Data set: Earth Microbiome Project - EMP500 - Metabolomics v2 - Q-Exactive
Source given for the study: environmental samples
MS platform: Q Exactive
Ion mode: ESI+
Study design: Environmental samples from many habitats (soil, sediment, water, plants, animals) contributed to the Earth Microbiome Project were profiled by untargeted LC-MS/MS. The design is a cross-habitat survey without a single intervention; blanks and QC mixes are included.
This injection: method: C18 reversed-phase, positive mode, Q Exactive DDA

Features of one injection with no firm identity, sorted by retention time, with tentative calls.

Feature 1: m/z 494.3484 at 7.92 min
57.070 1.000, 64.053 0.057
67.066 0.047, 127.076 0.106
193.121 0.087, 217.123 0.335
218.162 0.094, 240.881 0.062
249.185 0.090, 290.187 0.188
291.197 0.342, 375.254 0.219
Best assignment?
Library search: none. Formula: undetermined. Low-mass fragments fit 127.076 C7H11O2+, 57.070 C4H9+.

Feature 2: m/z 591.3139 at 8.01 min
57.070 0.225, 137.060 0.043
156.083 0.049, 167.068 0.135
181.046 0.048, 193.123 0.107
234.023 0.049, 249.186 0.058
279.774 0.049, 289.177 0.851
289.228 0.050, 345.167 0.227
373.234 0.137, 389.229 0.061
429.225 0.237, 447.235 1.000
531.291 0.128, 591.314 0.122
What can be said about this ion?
Likely formula C30H48O10 ([M+Na]+, ion C30H48NaO10+).
Annotated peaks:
57.070 C4H9+
137.060 C8H9O2+
167.068 C7H12NaO3+
181.046 C7H10NaO4+
193.123 C12H17O2+
289.177 C16H26NaO3+
345.167 C18H26NaO5+
373.234 C21H34NaO4+
389.229 C21H34NaO5+
429.225 C23H34NaO6+ (C7H14O4 lost)
447.235 C23H36NaO7+ (C7H12O3 lost)
531.291 C28H44NaO8+ (C2H4O2 lost)
591.314 precursor

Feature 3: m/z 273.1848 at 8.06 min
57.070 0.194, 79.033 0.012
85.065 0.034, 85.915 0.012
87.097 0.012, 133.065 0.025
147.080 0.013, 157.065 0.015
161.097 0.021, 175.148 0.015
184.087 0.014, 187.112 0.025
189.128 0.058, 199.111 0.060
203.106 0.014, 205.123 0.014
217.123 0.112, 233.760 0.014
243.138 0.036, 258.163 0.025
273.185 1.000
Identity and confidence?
Likely formula C18H24O2 ([M+H]+, ion C18H25O2+).
Annotated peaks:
57.070 C4H9+
85.065 C5H9O+ (C13H16O lost)
133.065 C9H9O+ (C9H16O lost)
147.080 C10H11O+ (C8H14O lost)
157.065 C11H9O+ (C7H16O lost)
161.097 C11H13O+ (C7H12O lost)
175.148 C13H19+ (C5H6O2 lost)
187.112 C13H15O+ (C5H10O lost)
189.128 C13H17O+ (C5H8O lost)
199.111 C14H15O+ (C4H10O lost)
203.106 C13H15O2+ (C5H10 lost)
205.123 C13H17O2+ (C5H8 lost)
217.123 C14H17O2+ (C4H8 lost)
243.138 C16H19O2+ (C2H6 lost)
273.185 precursor

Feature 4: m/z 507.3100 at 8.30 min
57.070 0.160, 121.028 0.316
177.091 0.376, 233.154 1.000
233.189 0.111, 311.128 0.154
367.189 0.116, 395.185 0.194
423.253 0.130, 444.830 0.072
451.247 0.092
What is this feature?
Best ion formula, uncertain: C32H43O5+.
Annotated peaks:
57.070 C4H9+
121.028 C7H5O2+
177.091 C11H13O2+
233.154 C15H21O2+
233.189 C16H25O+
311.128 C19H19O4+ (C13H24O lost)
367.189 C23H27O4+ (C9H16O lost)
395.185 C24H27O5+ (C8H16 lost)
423.253 C27H35O4+ (C5H8O lost)
451.247 C28H35O5+ (C4H8 lost)

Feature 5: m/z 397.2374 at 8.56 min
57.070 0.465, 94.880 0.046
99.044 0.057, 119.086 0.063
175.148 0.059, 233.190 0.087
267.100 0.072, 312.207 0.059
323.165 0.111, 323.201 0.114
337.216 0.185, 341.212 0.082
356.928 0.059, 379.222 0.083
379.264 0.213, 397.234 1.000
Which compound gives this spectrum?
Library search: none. Formula: undetermined. Precursor loses C2H4O2 to 337.216. Low-mass fragments fit 119.086 C9H11+, 99.044 C5H7O2+, 57.070 C4H9+.

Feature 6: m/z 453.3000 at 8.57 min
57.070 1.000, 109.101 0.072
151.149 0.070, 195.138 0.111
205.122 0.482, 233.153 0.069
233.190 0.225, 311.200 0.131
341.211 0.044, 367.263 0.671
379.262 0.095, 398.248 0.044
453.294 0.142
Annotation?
Best ion formula, uncertain: C29H41O4+.
Annotated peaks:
57.070 C4H9+
109.101 C8H13+
151.149 C11H19+
195.138 C12H19O2+
205.122 C13H17O2+
233.153 C15H21O2+
233.190 C16H25O+
311.200 C21H27O2+ (C8H14O2 lost)
341.211 C22H29O3+ (C7H12O lost)
367.263 C25H35O2+ (C4H6O2 lost)

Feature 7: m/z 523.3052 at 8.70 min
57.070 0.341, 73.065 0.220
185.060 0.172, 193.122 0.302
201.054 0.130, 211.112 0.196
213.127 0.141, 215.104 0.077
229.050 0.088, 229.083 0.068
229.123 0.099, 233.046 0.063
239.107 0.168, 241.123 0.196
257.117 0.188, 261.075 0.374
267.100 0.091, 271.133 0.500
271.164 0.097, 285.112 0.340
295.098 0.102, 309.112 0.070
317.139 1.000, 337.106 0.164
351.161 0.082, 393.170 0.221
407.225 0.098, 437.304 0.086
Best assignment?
Best ion formula, uncertain: C32H43O6+.
Annotated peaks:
57.070 C4H9+
73.065 C4H9O+
185.060 C12H9O2+
193.122 C12H17O2+
201.054 C12H9O3+
211.112 C15H15O+
213.127 C15H17O+
229.050 C13H9O4+
229.123 C15H17O2+
239.107 C16H15O2+
241.123 C16H17O2+
257.117 C16H17O3+
261.075 C14H13O5+
271.133 C17H19O3+
285.112 C17H17O4+
309.112 C19H17O4+
317.139 C18H21O5+
337.106 C20H17O5+ (C12H26O lost)
393.170 C24H25O5+ (C8H18O lost)
437.304 C29H41O3+ (C3H2O3 lost)

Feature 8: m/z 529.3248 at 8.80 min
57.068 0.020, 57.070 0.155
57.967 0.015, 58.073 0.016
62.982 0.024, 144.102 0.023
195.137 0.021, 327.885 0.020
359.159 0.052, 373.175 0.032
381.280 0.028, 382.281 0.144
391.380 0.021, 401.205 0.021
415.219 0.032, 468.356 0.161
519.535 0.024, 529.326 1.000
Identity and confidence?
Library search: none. Formula: undetermined. Low-mass fragments fit 144.102 C7H14NO2+, 57.070 C4H9+.

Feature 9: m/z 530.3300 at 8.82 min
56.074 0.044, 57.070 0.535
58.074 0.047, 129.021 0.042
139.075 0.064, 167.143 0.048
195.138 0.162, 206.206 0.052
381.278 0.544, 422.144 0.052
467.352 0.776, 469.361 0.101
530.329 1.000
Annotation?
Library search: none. Candidate ion formulas, none certain: C31H48NO4S+, score 0.75. Top candidate: [M+H]+ of C31H47NO4S. Under C31H48NO4S+: main product ions: 467.352 C31H47O3+, 381.278 C26H37O2+, 195.138 C12H19O2+, 167.143 C11H19O+, 139.075 C8H11O2+, 57.070 C4H9+.

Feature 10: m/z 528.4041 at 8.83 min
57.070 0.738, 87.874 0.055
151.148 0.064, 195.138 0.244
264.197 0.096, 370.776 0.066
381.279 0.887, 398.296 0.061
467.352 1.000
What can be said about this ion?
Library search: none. Candidate ion formulas, none certain: C33H54NO4+, score 0.84. Under C33H54NO4+: assigned ions: 467.352 C31H47O3+, 381.279 C26H37O2+, 195.138 C12H19O2+, 151.148 C11H19+, 57.070 C4H9+.

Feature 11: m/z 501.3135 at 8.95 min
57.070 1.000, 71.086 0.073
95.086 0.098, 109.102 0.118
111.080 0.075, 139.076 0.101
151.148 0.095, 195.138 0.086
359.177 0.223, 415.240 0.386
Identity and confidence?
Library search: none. Candidate ion formulas, none certain: C30H46O4P+, score 0.72. Under C30H46O4P+: fragment formulas: 415.240 C25H36O3P+, 359.177 C21H28O3P+, 151.148 C11H19+, 111.080 C7H11O+, 109.102 C8H13+, 95.086 C7H11+, 71.086 C5H11+, 57.070 C4H9+.

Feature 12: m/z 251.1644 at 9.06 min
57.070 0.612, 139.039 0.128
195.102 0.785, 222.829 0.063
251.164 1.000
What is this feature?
Tentatively 3,5-Di-Tert-Butyl-4-Hydroxybenzoic Acid, CC(C)(C)c1cc(C(=O)O)cc(C(C)(C)C)c1O (C15H22O3, [M+H]+).
Ranked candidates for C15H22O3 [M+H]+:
3,5-Di-Tert-Butyl-4-Hydroxybenzoic Acid, CC(C)(C)c1cc(C(=O)O)cc(C(C)(C)C)c1O 53%
not listed 47%
Annotated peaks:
57.070 C4H9+ (C11H14O3 lost)
139.039 C7H7O3+ (C8H16 lost)
195.102 C11H15O3+ (C4H8 lost)
251.164 precursor

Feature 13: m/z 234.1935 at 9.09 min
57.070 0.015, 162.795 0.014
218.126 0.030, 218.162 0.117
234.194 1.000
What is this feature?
Best ion formula, uncertain: C16H25O+. What was isolated is the M+1 isotope of that ion.

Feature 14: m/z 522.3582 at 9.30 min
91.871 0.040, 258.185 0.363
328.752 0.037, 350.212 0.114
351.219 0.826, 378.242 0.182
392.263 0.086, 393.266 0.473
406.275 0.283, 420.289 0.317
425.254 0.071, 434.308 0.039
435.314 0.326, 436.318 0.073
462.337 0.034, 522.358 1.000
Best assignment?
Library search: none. Candidate ion formulas, none certain: C33H48NO4+, score 0.79. Under C33H48NO4+: main product ions: 462.337 C31H44NO2+, 420.289 C28H38NO2+, 406.275 C27H36NO2+, 378.242 C25H32NO2+, 350.212 C23H28NO2+, 258.185 C17H24NO+.

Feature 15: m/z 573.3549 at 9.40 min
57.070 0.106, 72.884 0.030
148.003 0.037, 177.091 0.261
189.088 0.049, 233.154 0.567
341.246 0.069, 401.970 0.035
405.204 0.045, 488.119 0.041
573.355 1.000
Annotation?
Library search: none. Candidate ion formulas, none certain: C35H50NaO5+, score 0.09. Low-mass fragments fit 57.070 C4H9+.

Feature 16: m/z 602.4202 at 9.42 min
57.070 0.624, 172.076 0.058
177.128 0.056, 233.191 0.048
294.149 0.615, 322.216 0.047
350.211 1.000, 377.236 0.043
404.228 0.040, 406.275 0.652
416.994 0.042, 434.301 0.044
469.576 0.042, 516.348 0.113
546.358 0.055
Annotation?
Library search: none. Candidate ion formulas, none certain: C39H56NO4+, score 0.66. Under C39H56NO4+: fragments: 546.358 C35H48NO4+, 516.348 C34H46NO3+, 406.275 C27H36NO2+, 350.211 C23H28NO2+, 322.216 C22H28NO+, 294.149 C19H20NO2+, 233.191 C16H25O+, 177.128 C12H17O+, 172.076 C11H10NO+, 57.070 C4H9+.

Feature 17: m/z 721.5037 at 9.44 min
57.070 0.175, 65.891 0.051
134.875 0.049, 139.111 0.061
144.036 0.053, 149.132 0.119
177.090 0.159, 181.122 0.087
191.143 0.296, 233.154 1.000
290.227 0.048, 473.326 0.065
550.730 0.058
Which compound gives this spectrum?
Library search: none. Formula: undetermined. Low-mass fragments fit 149.132 C11H17+, 57.070 C4H9+.

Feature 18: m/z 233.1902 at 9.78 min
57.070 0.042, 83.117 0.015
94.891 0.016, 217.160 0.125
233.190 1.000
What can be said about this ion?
Likely formula C16H24O ([M+H]+, ion C16H25O+).
Annotated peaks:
57.070 C4H9+ (C12H16O lost)
217.160 C15H21O+ (CH4 lost)
233.190 precursor

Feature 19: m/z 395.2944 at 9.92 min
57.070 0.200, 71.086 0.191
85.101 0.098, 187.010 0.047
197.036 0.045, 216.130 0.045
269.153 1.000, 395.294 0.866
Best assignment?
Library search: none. Candidate ion formulas, none certain: C27H39O2+, score 0.86. Under C27H39O2+: fragment formulas: 269.153 C18H21O2+, 85.101 C6H13+, 71.086 C5H11+, 57.070 C4H9+.

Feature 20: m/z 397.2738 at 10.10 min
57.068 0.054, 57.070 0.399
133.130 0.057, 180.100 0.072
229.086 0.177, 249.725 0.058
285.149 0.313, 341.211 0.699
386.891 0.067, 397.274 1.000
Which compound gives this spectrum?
Likely formula C26H36O3 ([M+H]+, ion C26H37O3+).
Annotated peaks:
57.070 C4H9+
229.086 C14H13O3+ (C12H24 lost)
285.149 C18H21O3+ (C8H16 lost)
341.211 C22H29O3+ (C4H8 lost)
397.274 precursor
